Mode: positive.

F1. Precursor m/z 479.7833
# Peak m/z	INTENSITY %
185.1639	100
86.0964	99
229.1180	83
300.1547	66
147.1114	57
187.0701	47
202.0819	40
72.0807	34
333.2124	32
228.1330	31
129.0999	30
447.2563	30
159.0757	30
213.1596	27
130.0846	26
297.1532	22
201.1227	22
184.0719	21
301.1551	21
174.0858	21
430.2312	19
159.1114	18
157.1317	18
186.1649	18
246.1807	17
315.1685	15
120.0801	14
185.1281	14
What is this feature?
Fragments with one fitting formula: 120.0801 C8H10N+, 86.0964 C5H12N+, 72.0807 C4H10N+. Formula: undetermined. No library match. Observed at 3.1 min.

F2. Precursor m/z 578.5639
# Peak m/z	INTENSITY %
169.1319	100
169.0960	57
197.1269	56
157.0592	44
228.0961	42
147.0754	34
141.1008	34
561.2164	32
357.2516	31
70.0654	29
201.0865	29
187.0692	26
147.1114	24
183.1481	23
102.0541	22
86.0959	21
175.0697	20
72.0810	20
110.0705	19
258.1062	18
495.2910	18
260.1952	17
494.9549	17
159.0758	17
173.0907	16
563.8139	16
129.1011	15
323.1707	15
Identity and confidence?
Fragments with one fitting formula: 102.0541 C4H8NO2+, 86.0959 C5H12N+, 72.0810 C4H10N+, 70.0654 C4H8N+. Often a marker: 86.0959 (leucine or isoleucine immonium), 70.0654 (proline immonium); isomers are possible. Formula: undetermined. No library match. Observed at 3.2 min.

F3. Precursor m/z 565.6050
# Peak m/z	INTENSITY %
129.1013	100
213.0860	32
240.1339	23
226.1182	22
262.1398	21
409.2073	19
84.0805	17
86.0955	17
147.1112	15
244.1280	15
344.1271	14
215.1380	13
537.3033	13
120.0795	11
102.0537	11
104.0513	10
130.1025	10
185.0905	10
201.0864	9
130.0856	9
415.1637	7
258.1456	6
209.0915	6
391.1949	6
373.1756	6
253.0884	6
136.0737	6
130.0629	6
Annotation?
Fragments with one fitting formula: 120.0795 C8H10N+, 102.0537 C4H8NO2+, 86.0955 C5H12N+, 84.0805 C5H10N+. Often a marker: 86.0955 (leucine or isoleucine immonium), 84.0805 (lysine or pipecolate immonium); isomers are possible. Formula: undetermined. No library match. Observed at 3.2 min.

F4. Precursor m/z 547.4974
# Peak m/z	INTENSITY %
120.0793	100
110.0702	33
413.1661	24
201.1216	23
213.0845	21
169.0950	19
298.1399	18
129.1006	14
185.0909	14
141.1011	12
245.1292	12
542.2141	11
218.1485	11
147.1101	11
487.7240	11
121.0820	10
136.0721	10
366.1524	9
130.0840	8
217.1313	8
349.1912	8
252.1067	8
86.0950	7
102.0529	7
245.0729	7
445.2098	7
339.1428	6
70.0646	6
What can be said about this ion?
Fragments with one fitting formula: 147.1101 C6H15N2O2+, 102.0529 C4H8NO2+, 86.0950 C5H12N+, 70.0646 C4H8N+. Formula: undetermined. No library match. Observed at 3.3 min.

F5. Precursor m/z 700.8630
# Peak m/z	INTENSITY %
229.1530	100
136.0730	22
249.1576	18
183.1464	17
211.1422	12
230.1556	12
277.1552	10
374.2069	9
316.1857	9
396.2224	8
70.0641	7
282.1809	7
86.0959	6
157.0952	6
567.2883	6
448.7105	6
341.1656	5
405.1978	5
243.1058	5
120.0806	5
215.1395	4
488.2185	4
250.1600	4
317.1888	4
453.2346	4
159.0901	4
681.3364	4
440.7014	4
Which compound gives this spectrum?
Fragments with one fitting formula: 86.0959 C5H12N+, 70.0641 C4H8N+. Formula: undetermined. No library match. Observed at 3.5 min.

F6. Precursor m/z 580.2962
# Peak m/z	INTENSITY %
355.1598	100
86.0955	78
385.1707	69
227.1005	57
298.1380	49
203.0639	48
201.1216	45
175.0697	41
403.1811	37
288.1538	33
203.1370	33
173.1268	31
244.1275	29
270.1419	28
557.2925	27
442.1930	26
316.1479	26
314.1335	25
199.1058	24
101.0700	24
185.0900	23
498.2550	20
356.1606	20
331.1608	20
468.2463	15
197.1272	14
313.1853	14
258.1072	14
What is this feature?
Fragments with one fitting formula: 101.0700 C4H9N2O+, 86.0955 C5H12N+. Often a marker: 86.0955 (leucine or isoleucine immonium); isomers are possible. Formula: undetermined. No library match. Observed at 3.6 min.

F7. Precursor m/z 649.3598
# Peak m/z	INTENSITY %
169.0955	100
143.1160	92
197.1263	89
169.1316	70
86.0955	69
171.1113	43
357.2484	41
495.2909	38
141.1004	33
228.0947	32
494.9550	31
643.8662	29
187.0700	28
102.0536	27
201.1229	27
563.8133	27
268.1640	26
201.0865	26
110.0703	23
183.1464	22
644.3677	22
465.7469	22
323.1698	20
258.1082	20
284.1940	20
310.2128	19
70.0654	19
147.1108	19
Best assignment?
Fragments with one fitting formula: 102.0536 C4H8NO2+, 86.0955 C5H12N+, 70.0654 C4H8N+. Often a marker: 86.0955 (leucine or isoleucine immonium), 70.0654 (proline immonium); isomers are possible. Formula: undetermined. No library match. Observed at 3.6 min.

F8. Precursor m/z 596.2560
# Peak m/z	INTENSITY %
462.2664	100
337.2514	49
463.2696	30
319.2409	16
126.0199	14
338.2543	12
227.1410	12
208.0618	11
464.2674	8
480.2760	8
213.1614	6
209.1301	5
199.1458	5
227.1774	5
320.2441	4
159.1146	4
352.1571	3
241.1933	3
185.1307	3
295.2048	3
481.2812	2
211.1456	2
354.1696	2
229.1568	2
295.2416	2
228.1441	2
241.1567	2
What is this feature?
[M+H]+ of C26H45NO10S2; a weak lead is 3-Sulfocholyltaurine, CC(CCC(=O)NCCS(=O)(=O)O)C1CCC2C3C(O)CC4CC(OS(=O)(=O)O)CCC4(C)C3CC(O)C12C or something close to it. Likely class: Steroids and steroid derivatives. Estimated probability 0.53. Observed at 3.9 min.
Possible structures for C26H45NO10S2 [M+H]+ (probability): 0.40 3-Sulfocholyltaurine, CC(CCC(=O)NCCS(=O)(=O)O)C1CCC2C3C(O)CC4CC(OS(=O)(=O)O)CCC4(C)C3CC(O)C12C | 0.13 CC(CCC(=O)NCCS(=O)(=O)O)C1CCC2C3C(OS(=O)(=O)O)CC4CC(O)CCC4(C)C3CC(O)C12C | 0.06 CC(CCC(=O)NCCS(=O)(=O)O)C1CCC2C3C(OS(=O)(=O)O)C(O)C4CC(O)CCC4(C)C3CCC12C | 0.41 none of these
Fragment ions: 126.0199 C2H8NO3S+ | 199.1458 C15H19+ | 208.0618 C7H14NO4S+ | 209.1301 C16H17+ | 213.1614 C16H21+ | 227.1410 C16H19O+ | 227.1774 C17H23+

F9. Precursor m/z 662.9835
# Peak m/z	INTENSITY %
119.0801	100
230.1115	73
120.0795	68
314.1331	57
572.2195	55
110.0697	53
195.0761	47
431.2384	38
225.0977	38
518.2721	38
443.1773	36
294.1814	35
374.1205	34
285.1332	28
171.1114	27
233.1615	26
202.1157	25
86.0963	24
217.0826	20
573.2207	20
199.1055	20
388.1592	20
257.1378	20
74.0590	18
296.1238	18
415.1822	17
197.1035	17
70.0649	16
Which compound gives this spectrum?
Fragments with one fitting formula: 120.0795 C8H10N+, 86.0963 C5H12N+, 74.0590 C3H8NO+, 70.0649 C4H8N+. Often a marker: 120.0795 (phenylalanine immonium), 86.0963 (leucine or isoleucine immonium), 70.0649 (proline immonium); isomers are possible. Formula: undetermined. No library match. Observed at 3.9 min.

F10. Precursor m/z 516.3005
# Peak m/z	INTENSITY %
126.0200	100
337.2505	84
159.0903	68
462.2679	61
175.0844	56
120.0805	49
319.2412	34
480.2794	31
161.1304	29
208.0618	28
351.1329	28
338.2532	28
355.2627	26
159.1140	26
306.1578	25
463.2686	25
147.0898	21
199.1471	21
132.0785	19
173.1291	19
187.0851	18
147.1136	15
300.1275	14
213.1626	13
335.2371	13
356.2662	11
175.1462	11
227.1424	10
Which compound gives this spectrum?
Likely formula C26H45NO7S ([M+H]+, ion C26H46NO7S+). Likely class: Steroids and steroid derivatives. Estimated probability 0.78. Observed at 4.0 min.
Possible structures for C26H45NO7S [M+H]+ (probability): 0.24 taurohyocholic acid, CC(CCC(=O)NCCS(=O)(=O)O)C1CCC2C3C(O)C(O)C4CC(O)CCC4(C)C3CCC12C | 0.03 CC(CCC(=O)NCCS(=O)(=O)O)C1CCC2C3(O)CCC4CC(O)CCC4(C)C3CC(O)C12C | 0.73 none of these
Fragment ions: 120.0805 C8H10N+ | 126.0200 C2H8NO3S+ | 132.0785 C9H10N+ | 159.1140 C12H15+ | 161.1304 C12H17+ | 173.1291 C13H17+ | 175.1462 C13H19+ | 199.1471 C15H19+ | 208.0618 C7H14NO4S+ | 213.1626 C16H21+

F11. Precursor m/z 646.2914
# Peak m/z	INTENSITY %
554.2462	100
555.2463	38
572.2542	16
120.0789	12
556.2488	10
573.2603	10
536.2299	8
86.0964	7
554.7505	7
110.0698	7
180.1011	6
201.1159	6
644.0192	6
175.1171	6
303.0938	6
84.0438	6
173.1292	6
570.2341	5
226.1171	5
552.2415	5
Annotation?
Fragments with one fitting formula: 86.0964 C5H12N+, 84.0438 C4H6NO+. Formula: undetermined. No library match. Observed at 4.0 min.

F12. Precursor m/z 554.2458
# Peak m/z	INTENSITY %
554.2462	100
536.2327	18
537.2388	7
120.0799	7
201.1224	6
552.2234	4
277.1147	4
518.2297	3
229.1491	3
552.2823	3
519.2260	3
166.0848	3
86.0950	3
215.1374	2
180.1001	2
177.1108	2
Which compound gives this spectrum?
Precursor loses H2O to 536.2327. Fragments with one fitting formula: 120.0799 C8H10N+, 86.0950 C5H12N+. Often a marker: 120.0799 (phenylalanine immonium); isomers are possible. Ranked ion formulas (unconfirmed): C27H37N3NaO8+, score 0.42. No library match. Observed at 4.0 min.

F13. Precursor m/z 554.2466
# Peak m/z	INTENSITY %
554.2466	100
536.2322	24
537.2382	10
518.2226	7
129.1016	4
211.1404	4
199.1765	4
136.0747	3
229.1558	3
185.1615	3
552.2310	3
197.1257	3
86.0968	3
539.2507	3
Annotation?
Precursor loses H2O to 536.2322, 2 H2O to 518.2226. Fragments with one fitting formula: 86.0968 C5H12N+. Ranked ion formulas (unconfirmed): C29H36N3O8+, score 0.16; C27H37N3NaO8+, score 0.09. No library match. Observed at 4.1 min.

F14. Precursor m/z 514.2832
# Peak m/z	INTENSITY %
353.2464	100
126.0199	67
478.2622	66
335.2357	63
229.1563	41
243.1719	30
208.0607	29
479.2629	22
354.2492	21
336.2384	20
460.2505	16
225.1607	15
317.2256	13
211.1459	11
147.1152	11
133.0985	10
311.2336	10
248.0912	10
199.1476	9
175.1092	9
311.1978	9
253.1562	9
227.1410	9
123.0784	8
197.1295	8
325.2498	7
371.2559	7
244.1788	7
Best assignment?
[M+H]+ of C26H43NO7S; best candidate, uncertain: 7-oxo-taurodeoxycholate, CC(CCC(=O)NCCS(=O)(=O)O)C1CCC2C3C(=O)CC4CC(O)CCC4(C)C3CC(O)C12C. Likely class: Steroids and steroid derivatives. Estimated probability 0.66. Observed at 4.1 min.
Possible structures for C26H43NO7S [M+H]+ (probability): 0.66 7-oxo-taurodeoxycholate, CC(CCC(=O)NCCS(=O)(=O)O)C1CCC2C3C(=O)CC4CC(O)CCC4(C)C3CC(O)C12C | 0.34 none of these
Fragment ions: 123.0784 C8H11O+ | 126.0199 C2H8NO3S+ | 133.0985 C10H13+ | 147.1152 C11H15+ | 175.1092 C12H15O+ | 197.1295 C15H17+ | 208.0607 C7H14NO4S+ | 211.1459 C16H19+ | 225.1607 C17H21+ | 227.1410 C16H19O+ | 229.1563 C16H21O+ | 243.1719 C17H23O+ | 253.1562 C18H21O+ | 311.1978 C18H31O2S+ | 311.2336 C22H31O+ | 460.2505 C26H38NO4S+

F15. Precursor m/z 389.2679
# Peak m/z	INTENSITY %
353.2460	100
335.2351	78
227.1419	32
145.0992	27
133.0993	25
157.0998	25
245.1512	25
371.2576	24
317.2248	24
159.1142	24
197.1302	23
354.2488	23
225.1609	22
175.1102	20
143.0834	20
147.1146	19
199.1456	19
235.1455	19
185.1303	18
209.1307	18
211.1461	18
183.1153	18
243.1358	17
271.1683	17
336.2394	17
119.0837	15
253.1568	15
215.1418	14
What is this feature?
[M+H-H2O]+ of C24H38O5; a weak lead is 7-Ketodeoxycholic acid, CC(CCC(=O)O)C1CCC2C3C(=O)CC4CC(O)CCC4(C)C3CC(O)C12C or something close to it. Estimated probability 0.68. Observed at 4.9 min.
Possible structures (probability): 0.15 7-Ketodeoxycholic acid, CC(CCC(=O)O)C1CCC2C3C(=O)CC4CC(O)CCC4(C)C3CC(O)C12C as [M+H-H2O]+ | 0.04 CC(CCC(=O)O)C1CCC2C3=CCC4CC(O)CCC4(C)C3=CC(O)C21C as [M+H]+ | 0.81 none of these
Fragment ions: 119.0837 C9H11+ | 133.0993 C10H13+ | 143.0834 C11H11+ | 145.0992 C11H13+ | 147.1146 C11H15+ | 157.0998 C12H13+ | 159.1142 C12H15+ | 175.1102 C12H15O+ | 183.1153 C14H15+ | 185.1303 C14H17+ | 197.1302 C15H17+ | 199.1456 C15H19+ | 209.1307 C16H17+ | 211.1461 C16H19+ | 215.1418 C15H19O+ | 225.1609 C17H21+ | 227.1419 C16H19O+ | 243.1358 C16H19O2+ | 245.1512 C16H21O2+ | 271.1683 C18H23O2+ | 317.2248 C24H29+ | 335.2351 C24H31O+ | 353.2460 C24H33O2+ | 371.2576 C24H35O3+

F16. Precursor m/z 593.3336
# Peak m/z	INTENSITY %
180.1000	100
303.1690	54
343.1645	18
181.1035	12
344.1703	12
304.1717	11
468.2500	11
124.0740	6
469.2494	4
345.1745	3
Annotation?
[M+H]+ of C33H44N4O6; best candidate, uncertain: Urobilinogen, CCC1=C(C)C(Cc2[nH]c(Cc3[nH]c(CC4NC(=O)C(C)=C4CC)c(C)c3CCC(=O)O)c(CCC(=O)O)c2C)NC1=O. Likely class: Tetrapyrroles and derivatives. Estimated probability 0.65. Observed at 5.3 min.
Possible structures for C33H44N4O6 [M+H]+ (probability): 0.65 Urobilinogen, CCC1=C(C)C(Cc2[nH]c(Cc3[nH]c(CC4NC(=O)C(C)=C4CC)c(C)c3CCC(=O)O)c(CCC(=O)O)c2C)NC1=O | 0.06 CCC1=C(C)C(Cc2[nH]c(Cc3[nH]c(CC4NC(=O)C(CC)=C4C)c(C)c3CCC(=O)O)c(CCC(=O)O)c2C)NC1=O | 0.29 none of these
Fragment ions: 124.0740 C7H10NO+ | 180.1000 C10H14NO2+ | 344.1703 C22H22N3O+ | 468.2500 C31H34NO3+

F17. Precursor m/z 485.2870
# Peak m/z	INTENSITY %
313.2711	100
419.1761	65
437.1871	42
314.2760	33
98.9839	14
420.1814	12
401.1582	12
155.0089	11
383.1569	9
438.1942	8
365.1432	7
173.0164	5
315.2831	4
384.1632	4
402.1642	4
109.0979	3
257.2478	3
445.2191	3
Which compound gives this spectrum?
[M+H]+ of LPG 16:0, C22H45O9P. Observed at 6.7 min.

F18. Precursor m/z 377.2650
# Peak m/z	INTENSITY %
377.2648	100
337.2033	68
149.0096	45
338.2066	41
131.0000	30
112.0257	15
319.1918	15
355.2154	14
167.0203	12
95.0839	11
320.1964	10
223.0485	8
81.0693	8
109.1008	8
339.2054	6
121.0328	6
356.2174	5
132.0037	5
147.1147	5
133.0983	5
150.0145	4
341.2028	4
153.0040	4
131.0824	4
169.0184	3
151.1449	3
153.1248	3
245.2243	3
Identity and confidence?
The ion is C21H38NaO4+. Another ion of the same compound would help confirm this. Some main peaks are unassigned, so the spectrum may be mixed. Observed at 7.5 min.

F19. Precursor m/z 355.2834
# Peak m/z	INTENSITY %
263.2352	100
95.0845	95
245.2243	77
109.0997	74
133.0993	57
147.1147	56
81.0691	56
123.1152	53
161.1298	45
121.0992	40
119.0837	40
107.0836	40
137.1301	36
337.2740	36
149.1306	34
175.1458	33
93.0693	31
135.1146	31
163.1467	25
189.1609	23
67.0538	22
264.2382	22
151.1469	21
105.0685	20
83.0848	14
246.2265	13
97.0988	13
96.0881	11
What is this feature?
Likely formula C21H38O4 ([M+H]+, ion C21H39O4+). Estimated probability 0.95. Observed at 7.5 min.
Fragment ions: 67.0538 C5H7+ | 81.0691 C6H9+ | 83.0848 C6H11+ | 93.0693 C7H9+ | 95.0845 C7H11+ | 97.0988 C7H13+ | 105.0685 C8H9+ | 107.0836 C8H11+ | 109.0997 C8H13+ | 119.0837 C9H11+ | 121.0992 C9H13+ | 123.1152 C9H15+ | 133.0993 C10H13+ | 135.1146 C10H15+ | 137.1301 C10H17+ | 147.1147 C11H15+ | 149.1306 C11H17+ | 151.1469 C11H19+ | 161.1298 C12H17+ | 163.1467 C12H19+ | 175.1458 C13H19+ | 189.1609 C14H21+ | 245.2243 C18H29+ | 263.2352 C18H31O+

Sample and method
Organism or sample type: Mus musculus
Mass spectrometer: impact
Sample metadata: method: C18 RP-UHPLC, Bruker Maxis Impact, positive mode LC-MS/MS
